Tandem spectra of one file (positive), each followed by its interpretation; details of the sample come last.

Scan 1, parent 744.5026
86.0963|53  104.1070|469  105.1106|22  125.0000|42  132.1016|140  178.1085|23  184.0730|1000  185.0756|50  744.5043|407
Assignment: Fragments with one fitting formula: 104.1070 C5H14NO+, 86.0963 C5H12N+. Possible markers: 104.1070 (choline). Eluted at 16.3 min.

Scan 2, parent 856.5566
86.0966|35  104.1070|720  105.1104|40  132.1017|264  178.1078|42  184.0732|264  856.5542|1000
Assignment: Fragments with one fitting formula: 132.1017 C6H14NO2+, 104.1070 C5H14NO+. Possible markers: 104.1070 (choline). Eluted at 16.3 min.

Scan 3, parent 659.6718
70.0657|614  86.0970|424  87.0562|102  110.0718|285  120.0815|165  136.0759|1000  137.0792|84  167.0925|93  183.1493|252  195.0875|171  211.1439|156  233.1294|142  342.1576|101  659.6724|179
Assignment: Fragments with one fitting formula: 136.0759 C8H10NO+, 120.0815 C8H10N+, 86.0970 C5H12N+, 70.0657 C4H8N+. Possible markers: 136.0759 (tyrosine immonium), 120.0815 (phenylalanine immonium), 70.0657 (proline immonium). Eluted at 8.6 min.

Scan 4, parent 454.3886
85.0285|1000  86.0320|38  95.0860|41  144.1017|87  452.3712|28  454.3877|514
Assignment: A weak lead: CAR 20:1, C27H52NO4, [M]+. Estimated probability 0.59. Eluted at 16.2 min.
Peak formulas, by exact mass: m/z 85.0285 C4H5O2+; m/z 95.0860 C7H11+; m/z 144.1017 C7H14NO2+; m/z 454.3877 C27H52NO4+ precursor

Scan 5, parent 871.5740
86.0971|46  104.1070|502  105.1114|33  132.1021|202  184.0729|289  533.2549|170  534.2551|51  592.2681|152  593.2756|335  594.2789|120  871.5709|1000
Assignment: Fragments with one fitting formula: 132.1021 C6H14NO2+, 104.1070 C5H14NO+, 86.0971 C5H12N+. Possible markers: 104.1070 (choline). Eluted at 18.0 min.

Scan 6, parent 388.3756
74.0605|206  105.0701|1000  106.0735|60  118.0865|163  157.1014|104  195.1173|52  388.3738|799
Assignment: Fragments with one fitting formula: 157.1014 C12H13+, 118.0865 C5H12NO2+, 105.0701 C8H9+, 74.0605 C3H8NO+. Eluted at 17.4 min.

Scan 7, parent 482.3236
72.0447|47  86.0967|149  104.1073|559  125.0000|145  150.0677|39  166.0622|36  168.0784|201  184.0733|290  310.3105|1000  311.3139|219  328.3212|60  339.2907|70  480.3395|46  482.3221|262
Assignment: Ion formula probably C23H49NO7P+. This scan alone may not settle the call. Estimated probability 0.71. Eluted at 12.8 min.
Peak formulas, by exact mass: m/z 72.0447 C3H6NO+; m/z 86.0967 C5H12N+; m/z 104.1073 C5H14NO+; m/z 125.0000 C2H6O4P+; m/z 168.0784 C5H15NO3P+; m/z 184.0733 C5H15NO4P+; m/z 310.3105 C20H40NO+; m/z 328.3212 C20H42NO2+; m/z 339.2907 C21H39O3+; m/z 482.3221 C23H49NO7P+ precursor
Candidates for C23H48NO7P [M+H]+, with the chance of each: GP-NAE 18:0, CCCCCCCCCCCCCCCCCC(=O)NCCOP(=O)(O)OCC(O)CO: 0.31; CCCCCCCCCCCCCCCCCC(=O)C(CN)OP(=O)(O)OCC(O)CO: 0.03; not listed: 0.66

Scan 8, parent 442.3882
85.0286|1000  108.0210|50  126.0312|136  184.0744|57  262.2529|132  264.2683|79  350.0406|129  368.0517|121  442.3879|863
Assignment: Ion formula probably C26H52NO4+. Estimated probability 0.81. Eluted at 16.4 min.
Peak formulas, by exact mass: m/z 85.0286 C4H5O2+; m/z 126.0312 C6H6O3+•; m/z 264.2683 C18H34N+; m/z 442.3879 C26H52NO4+ precursor

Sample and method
Source: Orbicella faveolata
MS platform: impact II
Preparation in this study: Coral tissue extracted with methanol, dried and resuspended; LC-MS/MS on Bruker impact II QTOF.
Time: Winter
Material: coral tissue extract
Dataset: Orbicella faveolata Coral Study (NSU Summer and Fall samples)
